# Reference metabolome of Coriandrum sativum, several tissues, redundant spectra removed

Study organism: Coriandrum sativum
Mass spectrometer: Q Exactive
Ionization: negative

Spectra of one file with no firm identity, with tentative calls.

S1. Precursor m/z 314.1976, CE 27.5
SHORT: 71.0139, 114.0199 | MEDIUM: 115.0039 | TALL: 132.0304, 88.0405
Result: Tentatively Asp-C12:0, CCCCCCCCCCCC(=O)NC(CC(=O)O)C(=O)O or a related isomer (C16H29NO5, [M-H]-). Likely class: Carboxylic acids and derivatives. Estimated probability 0.63.
Annotated peaks: 132.0304 = C4H6NO4- | 115.0039 = C4H3O4- | 88.0405 = C3H6NO2- | 71.0139 = C3H3O2-
Chance of each structure for C16H29NO5 [M-H]-: 2-[carboxymethyl(dodecanoyl)amino]acetic acid, CCCCCCCCCCCC(=O)N(CC(=O)O)CC(=O)O 0.30 | Asp-C12:0, CCCCCCCCCCCC(=O)NC(CC(=O)O)C(=O)O 0.12 | not listed 0.58

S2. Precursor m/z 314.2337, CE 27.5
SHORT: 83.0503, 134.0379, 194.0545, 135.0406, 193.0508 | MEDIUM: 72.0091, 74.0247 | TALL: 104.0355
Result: Tentatively 3-hydroxy-2-(tetradecanoylamino)propanoic acid, CCCCCCCCCCCCCC(=O)NC(CO)C(=O)O or a related isomer (C17H33NO4, [M-H]-). Estimated probability 0.51.
Annotated peaks: 104.0355 = C3H6NO3- | 83.0503 = C5H7O- | 74.0247 = C2H4NO2- | 72.0091 = C2H2NO2-
Chance of each structure for C17H33NO4 [M-H]-: 3-hydroxy-2-(tetradecanoylamino)propanoic acid, CCCCCCCCCCCCCC(=O)NC(CO)C(=O)O 0.26 | not listed 0.74

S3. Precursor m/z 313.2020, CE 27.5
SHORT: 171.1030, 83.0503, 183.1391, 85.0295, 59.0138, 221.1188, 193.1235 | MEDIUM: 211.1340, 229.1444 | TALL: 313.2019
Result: A weak lead: FA 17:2;O3, C17H30O5, [M-H]-. Estimated probability 0.57.
Annotated peaks: 313.2019 = precursor | 229.1444 = C12H21O4- (loss of C5H8O) | 211.1340 = C12H19O3- | 193.1235 = C12H17O2- | 183.1391 = C11H19O2- | 171.1030 = C9H15O3- | 85.0295 = C4H5O2- | 83.0503 = C5H7O- | 59.0138 = C2H3O2-

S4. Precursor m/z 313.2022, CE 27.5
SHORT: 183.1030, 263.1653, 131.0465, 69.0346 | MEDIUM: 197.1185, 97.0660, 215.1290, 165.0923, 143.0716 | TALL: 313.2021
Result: C17H29O5-; most likely C17H30O5 as [M-H]-. No structure assigned. Likely class: Fatty Acyls. Estimated probability 0.97.
Annotated peaks: 313.2021 = precursor | 263.1653 = C16H23O3- (loss of CH6O2) | 215.1290 = C11H19O4- (loss of C6H10O) | 197.1185 = C11H17O3- | 183.1030 = C10H15O3- | 165.0923 = C10H13O2- | 143.0716 = C7H11O3- | 97.0660 = C6H9O- | 69.0346 = C4H5O-
Chance of each structure for C17H30O5 [M-H]-: CCC=CCC(O)C(C=CC(O)CCCCCC(=O)O)OC (in silico) 0.07 | not listed 0.93

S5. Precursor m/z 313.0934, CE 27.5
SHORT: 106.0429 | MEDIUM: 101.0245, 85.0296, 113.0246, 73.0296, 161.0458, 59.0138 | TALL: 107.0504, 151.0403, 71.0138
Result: Tentatively O=C(O)Cc1ccc(OC2OC(CO)C(O)C(O)C2O)cc1 or a related isomer (C14H18O8, [M-H]-). Likely class: Organooxygen compounds. Estimated probability 0.51.
Annotated peaks: 161.0458 = C6H9O5- | 151.0403 = C8H7O3- | 113.0246 = C5H5O3- | 107.0504 = C7H7O- | 101.0245 = C4H5O3- | 85.0296 = C4H5O2- | 73.0296 = C3H5O2- | 71.0138 = C3H3O2- | 59.0138 = C2H3O2-
Chance of each structure for C14H18O8 [M-H]-: O=C(O)Cc1ccc(OC2OC(CO)C(O)C(O)C2O)cc1 0.26 | not listed 0.74

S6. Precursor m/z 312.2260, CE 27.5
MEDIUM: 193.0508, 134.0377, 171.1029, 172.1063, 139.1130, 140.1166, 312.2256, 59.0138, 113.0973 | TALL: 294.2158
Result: Losses from the precursor: H2O to 294.2158. By mass alone: 113.0973 C7H13O-, 59.0138 C2H3O2-.

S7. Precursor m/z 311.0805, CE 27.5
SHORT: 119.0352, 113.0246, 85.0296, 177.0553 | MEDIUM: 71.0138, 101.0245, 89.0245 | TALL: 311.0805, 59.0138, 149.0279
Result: Ion formula probably C11H19O8S-. Estimated probability 0.51.
Annotated peaks: 311.0805 = precursor | 177.0553 = C10H9O3- | 149.0279 = C5H9O3S- | 119.0352 = C4H7O4- | 113.0246 = C5H5O3- | 101.0245 = C4H5O3- | 89.0245 = C3H5O3- | 85.0296 = C4H5O2- | 71.0138 = C3H3O2- | 59.0138 = C2H3O2-

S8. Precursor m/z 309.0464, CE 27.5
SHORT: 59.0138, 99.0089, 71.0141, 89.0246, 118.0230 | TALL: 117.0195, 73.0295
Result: C10H13O11-; most likely C10H14O11 as [M-H]-. No structure assigned. Estimated probability 0.79.
Annotated peaks: 117.0195 = C4H5O4- | 99.0089 = C4H3O3- | 73.0295 = C3H5O2- | 71.0141 = C3H3O2- | 59.0138 = C2H3O2-

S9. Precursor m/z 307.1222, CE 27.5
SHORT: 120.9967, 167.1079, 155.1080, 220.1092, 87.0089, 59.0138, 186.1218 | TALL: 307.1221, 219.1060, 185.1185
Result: By mass alone: 155.1080 C9H15O2-. Ranked ion formulas (unconfirmed): C13H23O6S-, score 0.19.

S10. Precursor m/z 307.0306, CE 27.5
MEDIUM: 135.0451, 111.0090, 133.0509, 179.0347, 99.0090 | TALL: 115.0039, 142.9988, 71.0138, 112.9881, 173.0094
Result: Ion formula probably C10H11O11-. Estimated probability 0.60.
Annotated peaks: 173.0094 = C6H5O6- | 142.9988 = C5H3O5- | 115.0039 = C4H3O4- | 112.9881 = C4HO4- | 111.0090 = C5H3O3- | 99.0090 = C4H3O3- | 71.0138 = C3H3O2-

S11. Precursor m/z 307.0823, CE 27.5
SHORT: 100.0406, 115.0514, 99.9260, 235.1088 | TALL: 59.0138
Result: C15H15O7-; most likely C15H16O7 as [M-H]-. No structure assigned. Estimated probability 0.78.
Annotated peaks: 59.0138 = C2H3O2-

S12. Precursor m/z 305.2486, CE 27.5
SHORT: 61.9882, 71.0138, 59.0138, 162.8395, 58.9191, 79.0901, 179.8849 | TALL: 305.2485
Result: Ion formula probably C20H33O2-.

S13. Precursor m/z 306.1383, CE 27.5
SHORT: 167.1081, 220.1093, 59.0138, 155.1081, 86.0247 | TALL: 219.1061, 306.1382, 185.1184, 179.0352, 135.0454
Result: Ranked ion formulas (unconfirmed): C13H24NO5S-, score 0.45.

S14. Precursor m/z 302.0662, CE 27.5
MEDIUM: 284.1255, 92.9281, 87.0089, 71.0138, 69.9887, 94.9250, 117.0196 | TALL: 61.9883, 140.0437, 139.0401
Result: Ion formula probably C15H12NO6-. Estimated probability 0.60.
Annotated peaks: 139.0401 = C7H7O3- | 117.0196 = C4H5O4- | 87.0089 = C3H3O3- | 71.0138 = C3H3O2-

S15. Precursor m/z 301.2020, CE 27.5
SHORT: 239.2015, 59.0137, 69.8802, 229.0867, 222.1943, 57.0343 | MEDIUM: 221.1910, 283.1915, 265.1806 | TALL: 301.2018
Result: Tentatively xi-8-Hydroxyhexadecanedioic acid, O=C(O)CCCCCCCC(O)CCCCCCC(=O)O or a related isomer (C16H30O5, [M-H]-). Likely class: Fatty Acyls. Estimated probability 0.51.
Annotated peaks: 301.2018 = precursor | 283.1915 = C16H27O4- (loss of H2O) | 265.1806 = C16H25O3- (loss of 2 H2O) | 239.2015 = C15H27O2- (loss of CH2O3) | 221.1910 = C15H25O- (loss of CH4O4) | 59.0137 = C2H3O2- | 57.0343 = C3H5O-
Chance of each structure for C16H30O5 [M-H]-: xi-8-Hydroxyhexadecanedioic acid, O=C(O)CCCCCCCC(O)CCCCCCC(=O)O 0.34 | xi-7-Hydroxyhexadecanedioic acid, O=C(O)CCCCCCCCC(O)CCCCCC(=O)O 0.08 | 5-hydroxyhexadecanedioic acid, O=C(O)CCCCCCCCCCC(O)CCCC(=O)O 0.05 | not listed 0.53

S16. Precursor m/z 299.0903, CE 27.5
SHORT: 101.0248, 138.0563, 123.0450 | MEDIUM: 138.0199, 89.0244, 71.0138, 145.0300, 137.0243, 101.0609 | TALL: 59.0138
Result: By mass alone: 138.0563 C7H8NO2-, 101.0609 C5H9O2-, 101.0248 C4H5O3-, 89.0244 C3H5O3-, 71.0138 C3H3O2-, 59.0138 C2H3O2-.

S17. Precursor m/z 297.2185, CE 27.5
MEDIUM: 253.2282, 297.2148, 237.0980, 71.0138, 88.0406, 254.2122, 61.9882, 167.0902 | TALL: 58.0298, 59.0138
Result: Ion formula probably C16H29N2O3-. Estimated probability 0.57.
Annotated peaks: 254.2122 = C15H28NO2- (loss of HNCO) | 253.2282 = C15H29N2O- (loss of CO2) | 88.0406 = C3H6NO2- | 71.0138 = C3H3O2- | 59.0138 = C2H3O2- | 58.0298 = C2H4NO-

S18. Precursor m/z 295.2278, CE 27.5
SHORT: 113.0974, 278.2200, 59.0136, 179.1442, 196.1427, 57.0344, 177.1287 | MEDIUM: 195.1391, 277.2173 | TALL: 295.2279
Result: A weak lead: FA 18:2;O, C18H32O3, [M-H]-. Estimated probability 0.54.
Annotated peaks: 295.2279 = precursor | 277.2173 = C18H29O2- (loss of H2O) | 195.1391 = C12H19O2- | 179.1442 = C12H19O- | 177.1287 = C12H17O- | 113.0974 = C7H13O- | 59.0136 = C2H3O2- | 57.0344 = C3H5O-

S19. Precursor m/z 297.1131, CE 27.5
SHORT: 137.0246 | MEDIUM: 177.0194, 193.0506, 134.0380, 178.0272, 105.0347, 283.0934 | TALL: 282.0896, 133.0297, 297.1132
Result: Tentatively COc1cc(C=CC(=O)OCCc2ccccc2)ccc1O or a related isomer (C18H18O4, [M-H]-). Likely class: Cinnamic acids and derivatives. Estimated probability 0.51.
Annotated peaks: 297.1132 = precursor | 282.0896 = C17H14O4-• | 193.0506 = C10H9O4- | 178.0272 = C9H6O4-• | 177.0194 = C9H5O4- | 137.0246 = C7H5O3- | 134.0380 = C8H6O2-• | 133.0297 = C8H5O2- | 105.0347 = C7H5O-
Chance of each structure for C18H18O4 [M-H]-: COc1cc(C=CC(=O)OCCc2ccccc2)ccc1O 0.40 | not listed 0.60

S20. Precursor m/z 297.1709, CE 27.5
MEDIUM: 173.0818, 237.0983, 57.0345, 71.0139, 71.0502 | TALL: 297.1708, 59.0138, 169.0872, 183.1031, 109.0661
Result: C16H25O5-; most likely C16H26O5 as [M-H]-. No structure assigned. Estimated probability 0.72.
Annotated peaks: 297.1708 = precursor | 183.1031 = C10H15O3- | 173.0818 = C8H13O4- | 169.0872 = C9H13O3- | 109.0661 = C7H9O- | 71.0502 = C4H7O- | 71.0139 = C3H3O2- | 59.0138 = C2H3O2- | 57.0345 = C3H5O-

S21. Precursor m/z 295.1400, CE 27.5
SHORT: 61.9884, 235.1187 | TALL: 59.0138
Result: C12H23O8-; most likely C10H20O6 as [M+CH3COO]-. No structure assigned. Estimated probability 0.87.
Annotated peaks: 59.0138 = C2H3O2-

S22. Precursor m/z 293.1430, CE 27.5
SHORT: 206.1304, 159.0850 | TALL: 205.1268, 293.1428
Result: C13H25O5S-; most likely C13H26O5S as [M-H]-. No structure assigned. Estimated probability 0.73.
Annotated peaks: 293.1428 = precursor | 205.1268 = C10H21O2S- (loss of C3H4O3) | 159.0850 = C8H15OS-
Chance of each structure for C13H26O5S [M-H]-: 3-decan-2-ylsulfonylpropaneperoxoic acid, CCCCCCCCC(C)S(=O)(=O)CCC(=O)OO 0.20 | 3-decylsulfonylpropaneperoxoic acid, CCCCCCCCCCS(=O)(=O)CCC(=O)OO 0.07 | not listed 0.73

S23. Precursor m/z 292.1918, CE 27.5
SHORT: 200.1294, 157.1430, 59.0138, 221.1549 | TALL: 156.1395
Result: Likely Nonivamide, CCCCCCCCC(=O)NCc1ccc(O)c(OC)c1 (C17H27NO3, [M-H]-). Likely class: Phenols. Estimated probability 0.74.
Annotated peaks: 200.1294 = C10H18NO3- (loss of C7H8) | 156.1395 = C9H18NO- | 59.0138 = C2H3O2-
Chance of each structure for C17H27NO3 [M-H]-: Nonivamide, CCCCCCCCC(=O)NCc1ccc(O)c(OC)c1 0.74 | Nordihydrocapsaicin, COc1cc(CNC(=O)CCCCCC(C)C)ccc1O 0.16 | not listed 0.10

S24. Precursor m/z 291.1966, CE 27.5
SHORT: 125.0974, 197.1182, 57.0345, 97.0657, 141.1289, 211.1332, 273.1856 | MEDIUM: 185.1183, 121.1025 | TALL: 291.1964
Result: Probably FA 18:4;O, C18H28O3, as [M-H]-. Estimated probability 0.82.
Annotated peaks: 291.1964 = precursor | 273.1856 = C18H25O2- (loss of H2O) | 197.1182 = C11H17O3- (loss of C7H10) | 185.1183 = C10H17O3- | 141.1289 = C9H17O- | 125.0974 = C8H13O- | 121.1025 = C9H13- | 97.0657 = C6H9O- | 57.0345 = C3H5O-

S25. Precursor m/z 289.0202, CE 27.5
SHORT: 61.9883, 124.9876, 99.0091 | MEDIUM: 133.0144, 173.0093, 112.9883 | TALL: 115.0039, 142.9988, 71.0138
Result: Ion formula probably C10H9O10-. Estimated probability 0.69.
Annotated peaks: 173.0093 = C6H5O6- | 142.9988 = C5H3O5- | 133.0144 = C4H5O5- | 115.0039 = C4H3O4- | 112.9883 = C4HO4- | 71.0138 = C3H3O2-

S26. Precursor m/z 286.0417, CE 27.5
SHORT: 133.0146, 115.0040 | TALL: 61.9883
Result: Ranked ion formulas (unconfirmed): C7H12NO11-, score 0.83; C8H16NO6S2-, score 0.15. Assuming C7H12NO11-: assigned ions: 133.0146 C4H5O5-, 115.0040 C4H3O4-.

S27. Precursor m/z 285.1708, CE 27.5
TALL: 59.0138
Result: C15H25O5-; most likely C15H26O5 as [M-H]-. No structure assigned. Estimated probability 0.74.
Annotated peaks: 59.0138 = C2H3O2-

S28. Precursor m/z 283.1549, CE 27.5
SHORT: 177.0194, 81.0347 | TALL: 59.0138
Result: C15H23O5-; most likely C15H24O5 as [M-H]-. No structure assigned. Estimated probability 0.89.
Annotated peaks: 59.0138 = C2H3O2-

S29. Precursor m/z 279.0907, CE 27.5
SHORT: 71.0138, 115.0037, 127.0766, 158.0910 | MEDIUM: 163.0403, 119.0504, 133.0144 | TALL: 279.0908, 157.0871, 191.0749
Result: Ranked ion formulas (unconfirmed): C11H19O6S-, score 0.85. If right, neutral C11H20O6S, [M-H]-. Assuming C11H19O6S-: peaks explained: 191.0749 C8H15O3S-, 163.0403 C9H7O3-, 157.0871 C8H13O3-, 133.0144 C4H5O5-, 127.0766 C7H11O2-, 119.0504 C8H7O-, 115.0037 C4H3O4-, 71.0138 C3H3O2-.

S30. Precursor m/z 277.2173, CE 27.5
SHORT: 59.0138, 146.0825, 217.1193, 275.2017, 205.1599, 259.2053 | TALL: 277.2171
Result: The ion is C18H29O2-.

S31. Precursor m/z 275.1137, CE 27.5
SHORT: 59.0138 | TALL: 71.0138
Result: Ion formula probably C12H19O7-. Estimated probability 0.73.
Annotated peaks: 71.0138 = C3H3O2-
Chance of each structure for C12H20O7 [M-H]-: C=CC(=O)OCC(O)COCC(O)COCC1CO1 0.12 | not listed 0.88

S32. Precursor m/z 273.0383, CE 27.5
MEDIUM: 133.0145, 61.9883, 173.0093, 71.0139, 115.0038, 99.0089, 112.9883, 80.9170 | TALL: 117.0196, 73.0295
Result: Ion formula probably C8H14ClO8-. Estimated probability 0.56.
Annotated peaks: 173.0093 = C6H5O6- | 133.0145 = C4H5O5- | 117.0196 = C4H5O4- | 115.0038 = C4H3O4- | 112.9883 = C4HO4- | 99.0089 = C4H3O3- | 73.0295 = C3H5O2- | 71.0139 = C3H3O2-

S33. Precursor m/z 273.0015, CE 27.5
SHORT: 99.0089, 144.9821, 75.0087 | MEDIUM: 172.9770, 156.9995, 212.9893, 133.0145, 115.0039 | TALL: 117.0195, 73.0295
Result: By mass alone: 117.0195 C4H5O4-, 115.0039 C4H3O4-, 99.0089 C4H3O3-, 73.0295 C3H5O2-.

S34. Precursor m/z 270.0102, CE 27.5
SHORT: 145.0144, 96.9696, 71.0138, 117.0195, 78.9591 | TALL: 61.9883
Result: Ranked ion formulas (unconfirmed): C7H12NO6S2-, score 0.10.
